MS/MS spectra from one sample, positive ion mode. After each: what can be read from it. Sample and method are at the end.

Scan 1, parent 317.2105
81.0699 364 "C6H9+", 93.0697 318 "C7H9+", 95.0853 471 "C7H11+", 105.0697 258 "C8H9+", 107.0853 367 "C8H11+", 109.1010 330 "C8H13+", 119.0853 321 "C9H11+ (C11H18O3 lost)", 121.1010 381, 123.1166 358 "C9H15+ (C11H14O3 lost)", 133.1008 326, 145.1009 332, 147.1165 290 "C11H15+ (C9H14O3 lost)", 155.0850 258 "C12H11+ (C8H18O3 lost)", 157.1009 270 "C12H13+ (C8H16O3 lost)", 159.1163 239, 173.1321 250 "C13H17+ (C7H12O3 lost)", 197.1323 368 "C15H17+ (C5H12O3 lost)", 211.1477 421 "C16H19+ (C4H10O3 lost)", 215.1428 274 "C15H19O+ (C5H10O2 lost)", 253.1585 242 "C18H21O+ (C2H8O2 lost)", 253.1946 511 "C19H25+ (CH2O2 + H2O lost)", 271.1690 466 "C18H23O2+ (C2H6O lost)", 271.2049 548 "C19H27O+ (CH2O2 lost)", 281.1531 300, 299.1271 459, 299.1634 634, 299.1998 530 "C20H27O2+ (H2O lost)", 317.2109 1000 "precursor"
Which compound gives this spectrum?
The ion is C20H29O3+. Retention time: 7.8 min.
Possible structures for C20H30O4 [M+H-H2O]+ (probability): 8alpha-8-Hydroxy-12-oxo-13-abieten-18-oic acid, CC(C)C1=CC2(O)CCC3C(C)(C(=O)O)CCCC3(C)C2CC1=O: 0.07; CC(C)C1=C(O)C2=CCC3C(C)(C(=O)O)CCCC3(C)C2CC1O: 0.05; CC(C)C1(O)C=C2C(=O)CC3C(C)(C(=O)O)CCCC3(C)C2CC1: 0.04; none of these: 0.84

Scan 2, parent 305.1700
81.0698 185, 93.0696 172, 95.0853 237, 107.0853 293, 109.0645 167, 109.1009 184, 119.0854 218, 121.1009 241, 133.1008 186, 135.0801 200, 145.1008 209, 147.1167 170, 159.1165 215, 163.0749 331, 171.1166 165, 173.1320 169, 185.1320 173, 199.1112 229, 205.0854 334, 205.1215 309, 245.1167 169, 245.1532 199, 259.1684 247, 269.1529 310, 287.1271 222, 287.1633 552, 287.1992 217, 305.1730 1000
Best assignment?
Low-mass fragments fit 147.1167 C11H15+, 119.0854 C9H11+, 109.1009 C8H13+, 109.0645 C7H9O+, 107.0853 C8H11+, 95.0853 C7H11+, 93.0696 C7H9+, 81.0698 C6H9+. Retention time: 7.7 min.

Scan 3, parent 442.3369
99.0802 49 "C6H11O+", 101.0959 41 "C6H13O+", 115.0751 125 "C6H11O2+", 117.0907 1000 "C6H13O2+", 175.1325 437 "C9H19O3+", 233.1742 168 "C12H25O4+", 251.1850 40 "C12H27O5+ (C9H21NO3 lost)", 291.2152 32, 425.3099 132 "C21H45O8+ (NH3 lost)"
What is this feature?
Likely PPG (7), CC(O)COC(C)COC(C)COC(C)COC(C)COC(C)COC(C)CO (C21H44O8, [M+NH4]+). Retention time: 7.1 min.
Possible structures for C21H44O8 [M+NH4]+ (probability): PPG (7), CC(O)COC(C)COC(C)COC(C)COC(C)COC(C)COC(C)CO: 0.76; CC(O)COCC(C)OCC(C)OCC(C)OCC(C)OCC(C)OCC(C)O: 0.04; none of these: 0.20

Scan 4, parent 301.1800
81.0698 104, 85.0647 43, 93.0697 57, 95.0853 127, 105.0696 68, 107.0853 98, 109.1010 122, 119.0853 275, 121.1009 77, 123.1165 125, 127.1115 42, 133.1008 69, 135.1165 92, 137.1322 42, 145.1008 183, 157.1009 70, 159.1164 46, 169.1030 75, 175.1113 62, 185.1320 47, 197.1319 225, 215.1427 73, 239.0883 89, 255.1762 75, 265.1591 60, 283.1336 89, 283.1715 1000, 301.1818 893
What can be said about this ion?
Low-mass fragments fit 157.1009 C12H13+, 135.1165 C10H15+, 123.1165 C9H15+, 119.0853 C9H11+, 109.1010 C8H13+, 107.0853 C8H11+, 105.0696 C8H9+, 95.0853 C7H11+, 93.0697 C7H9+, 81.0698 C6H9+. Retention time: 7.6 min.

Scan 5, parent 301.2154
81.0698 192 "C6H9+", 93.0697 113 "C7H9+", 95.0853 245 "C7H11+", 105.0697 233 "C8H9+ (C12H20O2 lost)", 107.0853 175 "C8H11+ (C12H18O2 lost)", 109.1009 220 "C8H13+ (C12H16O2 lost)", 119.0853 434 "C9H11+ (C11H18O2 lost)", 121.1009 139, 123.1166 120 "C9H15+ (C11H14O2 lost)", 125.0960 103 "C8H13O+ (C12H16O lost)", 127.1115 264 "C8H15O+ (C12H14O lost)", 131.0853 143 "C10H11+ (C10H18O2 lost)", 133.1008 126, 143.0853 131 "C11H11+ (C9H18O2 lost)", 145.1008 240, 157.1009 159 "C12H13+ (C8H16O2 lost)", 171.1164 105 "C13H15+ (C7H14O2 lost)", 175.1112 115 "C12H15O+ (C8H14O lost)", 185.1322 120 "C14H17+ (C6H12O2 lost)", 197.1320 1000 "C15H17+ (C5H12O2 lost)", 215.1427 374 "C15H19O+ (C5H10O lost)", 255.1755 140, 265.1987 124, 283.1332 402, 283.1713 663, 283.2044 124 "C20H27O+ (H2O lost)", 286.1302 133, 301.2160 266 "precursor"
Best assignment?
Tentative composition C20H29O2+. Retention time: 7.4 min.

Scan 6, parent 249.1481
81.0698 139 "C6H9+ (C9H12O3 lost)", 95.0853 151 "C7H11+ (C8H10O3 lost)", 105.0696 184 "C8H9+ (C7H12O3 lost)", 107.0852 195 "C8H11+ (C7H10O3 lost)", 119.0853 276 "C9H11+ (C6H10O3 lost)", 121.1009 136, 131.0853 158 "C10H11+ (C5H10O3 lost)", 133.1008 224, 143.0851 162 "C11H11+ (C4H10O3 lost)", 145.1008 236, 147.0802 135 "C10H11O+ (C5H10O2 lost)", 147.1165 193 "C11H15+ (C4H6O3 lost)", 157.1009 188 "C12H13+ (C3H8O3 lost)", 159.1165 496, 161.0959 167 "C11H13O+ (C4H8O2 lost)", 161.1321 142 "C12H17+ (C3H4O3 lost)", 171.1165 198 "C13H15+ (C2H6O3 lost)", 175.1116 136 "C12H15O+ (C3H6O2 lost)", 185.0959 204 "C13H13O+ (C2H8O2 lost)", 185.1320 316 "C14H17+ (CH2O2 + H2O lost)", 189.0904 143 "C12H13O2+ (C3H8O lost)", 189.1270 319 "C13H17O+ (C2H4O2 lost)", 203.1062 467 "C13H15O2+ (C2H6O lost)", 203.1427 391 "C14H19O+ (CH2O2 lost)", 213.1268 186 "C15H17O+ (2 H2O lost)", 231.1006 670, 231.1371 665 "C15H19O2+ (H2O lost)", 249.1474 1000 "precursor"
What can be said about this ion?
Ion C15H21O3+, likely [M+H]+ of C15H20O3; structure open. Retention time: 7.3 min.
Possible structures for C15H20O3 [M+H]+ (probability): parthenolide, C=C1C(=O)OC2C1CCC(C)=CCCC1(C)OC21: 0.32; Damsin, C=C1C(=O)OC2C1CCC(C)C1CCC(=O)C12C: 0.07; CC1(C)CC23C4CCC1C2CC(=O)C3(C)OC4=O: 0.03; Tamaulipin A, C=C1C(=O)OC2C=C(C)CC(O)C=C(C)CCC12: 0.03; deacetyllaurenobiolide, C=C1C(=O)OC2CC(C)=CCCC(C)=CC(O)C12: 0.03; none of these: 0.52

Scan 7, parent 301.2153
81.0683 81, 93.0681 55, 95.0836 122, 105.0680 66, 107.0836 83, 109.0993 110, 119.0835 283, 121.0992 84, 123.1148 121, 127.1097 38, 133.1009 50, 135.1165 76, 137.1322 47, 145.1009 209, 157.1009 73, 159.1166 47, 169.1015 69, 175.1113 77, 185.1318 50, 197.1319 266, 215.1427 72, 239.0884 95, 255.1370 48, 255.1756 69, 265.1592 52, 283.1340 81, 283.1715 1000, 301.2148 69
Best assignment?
Tentative composition C20H29O2+. A better scan would help confirm this. Some main peaks are unassigned, so the spectrum may be mixed. Retention time: 7.6 min.

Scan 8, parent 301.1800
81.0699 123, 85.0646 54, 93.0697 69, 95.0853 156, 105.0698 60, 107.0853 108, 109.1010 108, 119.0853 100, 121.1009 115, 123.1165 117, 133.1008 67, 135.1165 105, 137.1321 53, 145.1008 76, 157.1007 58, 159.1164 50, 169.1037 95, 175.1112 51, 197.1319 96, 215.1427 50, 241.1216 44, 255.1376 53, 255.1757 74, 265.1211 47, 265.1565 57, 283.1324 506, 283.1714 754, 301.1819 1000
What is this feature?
Low-mass fragments fit 157.1007 C12H13+, 137.1321 C10H17+, 135.1165 C10H15+, 123.1165 C9H15+, 119.0853 C9H11+, 109.1010 C8H13+, 107.0853 C8H11+, 105.0698 C8H9+, 95.0853 C7H11+, 93.0697 C7H9+, 85.0646 C5H9O+, 81.0699 C6H9+. Retention time: 7.4 min.

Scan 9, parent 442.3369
97.0646 34, 99.0802 73 "C6H11O+", 101.0959 69 "C6H13O+", 115.0751 183 "C6H11O2+", 117.0907 1000 "C6H13O2+", 175.1325 396 "C9H19O3+", 233.1743 172 "C12H25O4+", 251.1844 48 "C12H27O5+ (C9H21NO3 lost)", 291.2156 29, 367.2677 22, 425.3097 184 "C21H45O8+ (NH3 lost)"
Best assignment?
Likely PPG (7), CC(O)COC(C)COC(C)COC(C)COC(C)COC(C)COC(C)CO or a close isomer (C21H44O8, [M+NH4]+). Retention time: 7.2 min.
Possible structures for C21H44O8 [M+NH4]+ (probability): PPG (7), CC(O)COC(C)COC(C)COC(C)COC(C)COC(C)COC(C)CO: 0.43; OCCCOCCCOCCCOCCCOCCCOCCCOCCCO: 0.10; CC(O)COCC(C)OCC(C)OCC(C)OCC(C)OCC(C)OCC(C)O: 0.07; none of these: 0.40

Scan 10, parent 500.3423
81.0698 21, 87.0438 36, 89.0595 23, 95.0489 23, 95.0853 26, 101.0595 58 "C5H9O2+", 103.0751 44 "C5H11O2+", 107.0853 23, 109.0646 22, 115.0752 53 "C6H11O2+", 117.0543 1000 "C5H9O3+", 117.0907 128 "C6H13O2+", 121.1011 24, 131.0700 216 "C6H11O3+", 132.0732 42, 145.1009 21, 166.1586 48 "C11H20N+", 175.0965 73 "C8H15O4+", 175.1324 46 "C9H19O3+", 447.3423 24
What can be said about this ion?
Ion C23H50NO10+, likely [M+NH4]+ of C23H46O10; structure open. Retention time: 7.3 min.
Possible structures for C23H46O10 [M+NH4]+ (probability): CC(O)COC(C)COC(C)COC(C)COC(C)COC(C)COC(C)COCC(=O)O (in silico): 0.12; CC(CO)OCC(C)OCC(C)OCC(C)OCC(C)OCC(C)OCC(C)OCC(=O)O (in silico): 0.04; CC(O)COC(C)COC(C)COC(C)COC(C)COC(C)COC(C)COC(=O)CO (in silico): 0.03; none of these: 0.81

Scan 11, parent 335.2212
81.0698 571 "C6H9+", 85.0647 428 "C5H9O+", 93.0697 443 "C7H9+", 95.0852 596 "C7H11+", 105.0696 542 "C8H9+", 107.0853 733 "C8H11+", 109.0646 444 "C7H9O+", 109.1010 577 "C8H13+", 119.0852 826 "C9H11+", 121.1008 557, 123.0802 448 "C8H11O+", 125.0958 515 "C8H13O+", 133.1008 740, 135.0801 434 "C9H11O+", 145.1009 547, 147.1166 449 "C11H15+ (C9H16O4 lost)", 157.1010 405 "C12H13+ (C8H18O4 lost)", 159.1165 653, 161.0957 463 "C11H13O+ (C9H18O3 lost)", 171.1163 496 "C13H15+ (C7H16O4 lost)", 173.1321 394 "C13H17+ (C7H14O4 lost)", 271.1687 618 "C18H23O2+ (C2H8O2 lost)", 289.1790 485 "C18H25O3+ (C2H6O lost)", 299.1633 719, 299.1997 653 "C20H27O2+ (2 H2O lost)", 317.1736 1000, 317.2102 723 "C20H29O3+ (H2O lost)", 335.2206 476 "precursor"
What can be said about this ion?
The ion is C20H31O4+. Retention time: 7.3 min.

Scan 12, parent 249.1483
81.0699 135 "C6H9+ (C9H12O3 lost)", 93.0697 154 "C7H9+ (C8H12O3 lost)", 95.0853 177 "C7H11+ (C8H10O3 lost)", 105.0696 165 "C8H9+ (C7H12O3 lost)", 107.0852 192 "C8H11+ (C7H10O3 lost)", 119.0853 236 "C9H11+ (C6H10O3 lost)", 121.1010 131, 133.1009 195, 143.0853 164 "C11H11+ (C4H10O3 lost)", 145.1009 202, 147.1165 158 "C11H15+ (C4H6O3 lost)", 157.1010 167 "C12H13+ (C3H8O3 lost)", 159.1165 192, 161.0959 181 "C11H13O+ (C4H8O2 lost)", 161.1322 164 "C12H17+ (C3H4O3 lost)", 171.1166 167 "C13H15+ (C2H6O3 lost)", 175.1113 141 "C12H15O+ (C3H6O2 lost)", 185.0958 194 "C13H13O+ (C2H8O2 lost)", 185.1319 228 "C14H17+ (CH2O2 + H2O lost)", 189.0908 188 "C12H13O2+ (C3H8O lost)", 189.1269 252 "C13H17O+ (C2H4O2 lost)", 191.1060 162 "C12H15O2+ (C3H6O lost)", 203.1049 143, 203.1426 429 "C14H19O+ (CH2O2 lost)", 213.1268 183 "C15H17O+ (2 H2O lost)", 231.1013 389, 231.1374 586 "C15H19O2+ (H2O lost)", 249.1479 1000 "precursor"
What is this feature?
Ion C15H21O3+, likely [M+H]+ of C15H20O3; structure open. Retention time: 7.4 min.

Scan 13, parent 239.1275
81.0698 383 "C6H9+ (C7H10O4 lost)", 83.0855 523 "C6H11+ (C7H8O4 lost)", 93.0697 391 "C7H9+ (C6H10O4 lost)", 95.0853 514 "C7H11+ (C6H8O4 lost)", 105.0333 385 "C7H5O+ (C6H14O3 lost)", 105.0697 348 "C8H9+ (C5H10O4 lost)", 107.0853 686 "C8H11+ (C5H8O4 lost)", 109.1010 756 "C8H13+ (C5H6O4 lost)", 111.0802 483 "C7H11O+ (C6H8O3 lost)", 119.0853 520 "C9H11+ (C4H8O4 lost)", 121.1009 426, 125.0958 367 "C8H13O+ (C5H6O3 lost)", 133.1008 618, 135.1165 345 "C10H15+ (C3H4O4 lost)", 147.1165 406 "C11H15+ (C2H4O4 lost)", 161.0959 377 "C11H13O+ (C2H6O3 lost)", 161.1323 428 "C12H17+ (CH2O4 lost)", 163.0751 402 "C10H11O2+ (C3H8O2 lost)", 175.1478 449, 179.1062 848 "C11H15O2+ (C2H4O2 lost)", 181.0856 365 "C10H13O3+ (C3H6O lost)", 193.1219 402 "C12H17O2+ (CH2O2 lost)", 193.1586 361, 197.1168 354 "C11H17O3+ (C2H2O lost)", 203.1427 385, 221.1174 482 "C13H17O3+ (H2O lost)", 221.1531 1000, 239.1263 592 "precursor"
Identity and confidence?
The ion is C13H19O4+. Retention time: 7.4 min.

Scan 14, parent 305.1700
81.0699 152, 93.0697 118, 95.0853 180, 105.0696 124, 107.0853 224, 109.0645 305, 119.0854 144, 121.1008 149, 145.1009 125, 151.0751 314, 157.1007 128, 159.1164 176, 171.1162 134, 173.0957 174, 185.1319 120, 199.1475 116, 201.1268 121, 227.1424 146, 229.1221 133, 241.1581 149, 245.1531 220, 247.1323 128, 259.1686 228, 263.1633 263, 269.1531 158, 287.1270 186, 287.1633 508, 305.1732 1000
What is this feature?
Likely calcium adduct ion: CaC13H31NO2S+. Retention time: 7.2 min.

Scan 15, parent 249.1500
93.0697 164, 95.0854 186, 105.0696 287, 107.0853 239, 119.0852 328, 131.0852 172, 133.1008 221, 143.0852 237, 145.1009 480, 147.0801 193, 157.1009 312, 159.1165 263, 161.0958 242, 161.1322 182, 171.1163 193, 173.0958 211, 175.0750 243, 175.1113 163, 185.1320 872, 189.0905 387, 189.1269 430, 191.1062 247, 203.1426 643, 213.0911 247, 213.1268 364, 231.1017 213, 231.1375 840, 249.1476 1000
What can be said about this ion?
Low-mass fragments fit 171.1163 C13H15+, 161.1322 C12H17+, 157.1009 C12H13+, 143.0852 C11H11+, 131.0852 C10H11+, 119.0852 C9H11+, 107.0853 C8H11+, 105.0696 C8H9+, 95.0854 C7H11+, 93.0697 C7H9+. Retention time: 7.8 min.

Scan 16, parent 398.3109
95.0854 194 "C7H11+", 105.0698 170 "C8H9+", 107.0854 208 "C8H11+", 109.0646 166 "C7H9O+", 109.1009 144 "C8H13+", 115.0752 156 "C6H11O2+", 117.0908 1000 "C6H13O2+", 119.0851 176 "C9H11+", 121.1010 188, 131.1064 441 "C7H15O2+", 133.1009 174, 147.1165 395 "C11H15+", 167.1065 183 "C10H15O2+", 175.1121 234 "C12H15O+", 175.1333 399 "C9H19O3+", 181.1221 148 "C11H17O2+", 207.1385 203 "C13H19O2+ (C6H25NO5 lost)", 285.1855 155, 299.1649 178, 299.2012 183, 317.1756 259, 327.1966 180, 345.1694 260, 345.2076 380, 363.1807 417, 363.2189 291, 381.1896 148, 381.2868 174
Best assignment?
Ion C19H44NO7+, likely [M+NH4]+ of C19H40O7; structure open. A better scan would help confirm this. Retention time: 7.5 min.
Possible structures for C19H40O7 [M+NH4]+ (probability): COCC(C)OCC(C)OCC(C)OCC(C)OCC(C)OCC(C)O: 0.09; COCCCOCCCOCCCOCCCOCCCOCCCO: 0.05; COC(C)COC(C)COC(C)COC(C)COC(C)COC(C)CO: 0.03; none of these: 0.83

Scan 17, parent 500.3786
99.0802 46 "C6H11O+", 101.0959 39, 115.0751 135 "C6H11O2+", 117.0907 1000 "C6H13O2+", 175.1325 437 "C9H19O3+", 233.1742 176 "C12H25O4+", 251.1847 32, 291.2153 42, 309.2263 21, 483.3517 69 "C24H51O9+ (NH3 lost)"
Which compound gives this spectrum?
Likely PPG (8), CC(O)COC(C)COC(C)COC(C)COC(C)COC(C)COC(C)COC(C)CO (C24H50O9, [M+NH4]+). Retention time: 7.8 min.
Possible structures for C24H50O9 [M+NH4]+ (probability): PPG (8), CC(O)COC(C)COC(C)COC(C)COC(C)COC(C)COC(C)COC(C)CO: 0.77; OCCCOCCCOCCCOCCCOCCCOCCCOCCCOCCCO: 0.05; CC(O)COC(C)COC(C)COC(C)COCC(C)OCC(C)OCC(C)OCC(C)O: 0.04; none of these: 0.14

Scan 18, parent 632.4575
75.0441 580 "C3H7O2+", 81.0698 54 "C6H9+", 87.0439 66 "C4H7O2+", 89.0595 122 "C4H9O2+", 91.0387 75 "C3H7O3+", 95.0852 46 "C7H11+", 97.0647 234 "C6H9O+", 99.0802 289 "C6H11O+", 101.0595 352 "C5H9O2+", 101.0960 54 "C6H13O+", 103.0752 180 "C5H11O2+", 113.0594 306 "C6H9O2+", 115.0751 782 "C6H11O2+", 117.0908 669 "C6H13O2+", 131.0700 81 "C6H11O3+", 133.0856 1000, 147.1011 72 "C7H15O3+", 161.1170 60 "C8H17O3+", 173.1169 598 "C9H17O3+", 175.1326 220 "C9H19O3+", 191.1275 550 "C9H19O4+", 231.1592 80 "C12H23O4+", 233.1740 59 "C12H25O4+", 249.1683 255 "C12H25O5+", 307.2109 149 "C15H31O6+", 365.2538 72, 447.3420 104, 615.4305 88 "C30H63O12+ (NH3 lost)"
What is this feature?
[M+NH4]+ of C30H62O12; a weak lead is CC(O)COC(C)COC(C)COC(COCC(C)OCC(C)OC(C)CO)COCC(C)OCC(C)OC(C)CO or something close to it. Retention time: 7.7 min.

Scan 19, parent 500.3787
99.0802 41 "C6H11O+", 101.0959 37, 115.0752 91 "C6H11O2+", 117.0907 1000 "C6H13O2+", 175.1325 450 "C9H19O3+", 233.1742 152 "C12H25O4+", 251.1846 31, 291.2156 40, 309.2259 31, 483.3516 75 "C24H51O9+ (NH3 lost)"
What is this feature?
Likely PPG (8), CC(O)COC(C)COC(C)COC(C)COC(C)COC(C)COC(C)COC(C)CO (C24H50O9, [M+NH4]+). Likely class: Organooxygen compounds. Retention time: 7.7 min.
Possible structures for C24H50O9 [M+NH4]+ (probability): PPG (8), CC(O)COC(C)COC(C)COC(C)COC(C)COC(C)COC(C)COC(C)CO: 0.77; OCCCOCCCOCCCOCCCOCCCOCCCOCCCOCCCO: 0.05; CC(O)COC(C)COC(C)COC(C)COCC(C)OCC(C)OCC(C)OCC(C)O: 0.04; none of these: 0.14
